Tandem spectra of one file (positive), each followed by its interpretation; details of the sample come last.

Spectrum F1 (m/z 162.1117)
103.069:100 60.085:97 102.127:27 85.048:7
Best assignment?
Ion formula probably C7H16NO3+. This scan alone may not settle the call. Some main peaks are unassigned, so the spectrum may be mixed. Retention time: 1.9 min.

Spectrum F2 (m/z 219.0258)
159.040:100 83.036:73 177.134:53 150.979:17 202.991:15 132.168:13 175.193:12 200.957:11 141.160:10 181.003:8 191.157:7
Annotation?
Reads as inorganic or metal-containing ion. This scan alone may not settle the call. Estimated probability 0.77. Retention time: 1.9 min.

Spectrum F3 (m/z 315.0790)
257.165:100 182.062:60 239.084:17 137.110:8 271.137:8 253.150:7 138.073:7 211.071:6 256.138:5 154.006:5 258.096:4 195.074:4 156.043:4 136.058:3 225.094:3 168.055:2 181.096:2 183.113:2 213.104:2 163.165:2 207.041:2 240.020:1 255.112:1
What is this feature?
Ion formula C10H16N2NaO8+; adduct and structure open. This scan alone may not settle the call. Some main peaks are unassigned, so the spectrum may be mixed. Retention time: 2.0 min.

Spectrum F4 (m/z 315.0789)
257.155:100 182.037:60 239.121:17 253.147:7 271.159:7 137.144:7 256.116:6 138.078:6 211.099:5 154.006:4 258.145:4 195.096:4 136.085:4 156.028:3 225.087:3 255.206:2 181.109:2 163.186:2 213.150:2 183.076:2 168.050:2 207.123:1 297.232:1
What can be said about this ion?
Ion formula probably C10H16N2NaO8+. This scan alone may not settle the call. Some main peaks are unassigned, so the spectrum may be mixed. Retention time: 1.9 min.

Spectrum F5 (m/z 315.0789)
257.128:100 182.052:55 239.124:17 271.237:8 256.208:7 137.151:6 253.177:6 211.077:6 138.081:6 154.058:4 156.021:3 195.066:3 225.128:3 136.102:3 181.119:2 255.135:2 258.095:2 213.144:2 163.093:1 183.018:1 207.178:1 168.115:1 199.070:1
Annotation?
Ion formula C10H16N2NaO8+; adduct and structure open. This scan alone may not settle the call. Some main peaks are unassigned, so the spectrum may be mixed. Retention time: 1.9 min.

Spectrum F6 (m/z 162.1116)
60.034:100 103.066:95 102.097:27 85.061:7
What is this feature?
Ion formula probably C7H16NO3+. This scan alone may not settle the call. Some main peaks are unassigned, so the spectrum may be mixed. Retention time: 1.9 min.

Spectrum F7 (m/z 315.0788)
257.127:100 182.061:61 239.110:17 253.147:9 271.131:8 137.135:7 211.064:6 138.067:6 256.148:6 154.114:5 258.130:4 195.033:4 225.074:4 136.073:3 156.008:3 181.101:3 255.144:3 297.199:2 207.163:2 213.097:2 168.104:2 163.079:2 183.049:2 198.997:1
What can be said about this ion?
Ion formula probably C10H16N2NaO8+. This scan alone may not settle the call. Some main peaks are unassigned, so the spectrum may be mixed. Retention time: 1.9 min.

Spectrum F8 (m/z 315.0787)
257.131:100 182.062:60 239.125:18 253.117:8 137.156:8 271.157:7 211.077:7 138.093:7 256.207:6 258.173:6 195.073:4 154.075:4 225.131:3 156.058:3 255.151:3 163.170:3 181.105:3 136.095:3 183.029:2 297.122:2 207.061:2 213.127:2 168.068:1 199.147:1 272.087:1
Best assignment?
Ion formula probably C10H16N2NaO8+. This scan alone may not settle the call. Some main peaks are unassigned, so the spectrum may be mixed. Retention time: 2.0 min.

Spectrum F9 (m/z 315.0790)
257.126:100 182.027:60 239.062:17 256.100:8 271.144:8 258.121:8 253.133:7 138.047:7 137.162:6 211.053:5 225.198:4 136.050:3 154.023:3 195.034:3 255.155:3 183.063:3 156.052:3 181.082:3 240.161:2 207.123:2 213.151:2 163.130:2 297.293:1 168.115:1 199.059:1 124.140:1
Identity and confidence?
Ion formula probably C10H16N2NaO8+. This scan alone may not settle the call. Some main peaks are unassigned, so the spectrum may be mixed. Retention time: 2.0 min.

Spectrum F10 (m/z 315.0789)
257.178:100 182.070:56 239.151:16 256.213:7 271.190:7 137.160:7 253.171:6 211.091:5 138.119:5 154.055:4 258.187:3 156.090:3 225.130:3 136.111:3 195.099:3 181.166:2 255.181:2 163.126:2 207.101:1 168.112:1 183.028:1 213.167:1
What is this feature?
Ion formula C10H16N2NaO8+; adduct and structure open. This scan alone may not settle the call. Some main peaks are unassigned, so the spectrum may be mixed. Retention time: 2.0 min.

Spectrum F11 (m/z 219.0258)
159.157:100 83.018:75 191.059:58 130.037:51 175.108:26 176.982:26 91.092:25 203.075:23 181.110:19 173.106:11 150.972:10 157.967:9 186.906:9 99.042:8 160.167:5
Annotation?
Reads as inorganic or metal-containing ion. This scan alone may not settle the call. Estimated probability 0.76. Retention time: 1.9 min.

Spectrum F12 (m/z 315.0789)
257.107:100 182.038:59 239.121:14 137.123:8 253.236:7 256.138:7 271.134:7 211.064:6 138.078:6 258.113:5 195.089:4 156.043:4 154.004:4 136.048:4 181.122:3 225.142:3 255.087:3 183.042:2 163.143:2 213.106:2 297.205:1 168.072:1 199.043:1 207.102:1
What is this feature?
Ion formula probably C10H16N2NaO8+. This scan alone may not settle the call. Some main peaks are unassigned, so the spectrum may be mixed. Retention time: 1.9 min.

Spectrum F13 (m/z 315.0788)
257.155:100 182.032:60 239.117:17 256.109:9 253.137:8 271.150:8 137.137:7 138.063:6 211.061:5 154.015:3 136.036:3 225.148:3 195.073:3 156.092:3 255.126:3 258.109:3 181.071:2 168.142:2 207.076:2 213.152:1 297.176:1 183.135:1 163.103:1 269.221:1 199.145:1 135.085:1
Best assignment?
Ion formula probably C10H16N2NaO8+. This scan alone may not settle the call. Some main peaks are unassigned, so the spectrum may be mixed. Retention time: 1.9 min.

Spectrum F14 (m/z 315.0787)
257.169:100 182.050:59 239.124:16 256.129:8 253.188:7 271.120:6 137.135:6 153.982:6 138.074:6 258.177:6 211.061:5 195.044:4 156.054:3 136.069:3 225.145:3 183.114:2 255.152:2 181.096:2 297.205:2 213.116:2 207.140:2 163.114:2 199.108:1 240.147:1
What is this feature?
Ion formula C10H16N2NaO8+; adduct and structure open. This scan alone may not settle the call. Some main peaks are unassigned, so the spectrum may be mixed. Retention time: 2.0 min.

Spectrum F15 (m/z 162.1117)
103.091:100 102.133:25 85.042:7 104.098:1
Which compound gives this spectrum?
Ion formula probably C7H16NO3+. This scan alone may not settle the call. Some main peaks are unassigned, so the spectrum may be mixed. Retention time: 1.9 min.

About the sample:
Organism: Homo sapiens
MS platform: LTQ Orbitrap Velos (Thermo Scientific)
Material: maternal plasma
Title: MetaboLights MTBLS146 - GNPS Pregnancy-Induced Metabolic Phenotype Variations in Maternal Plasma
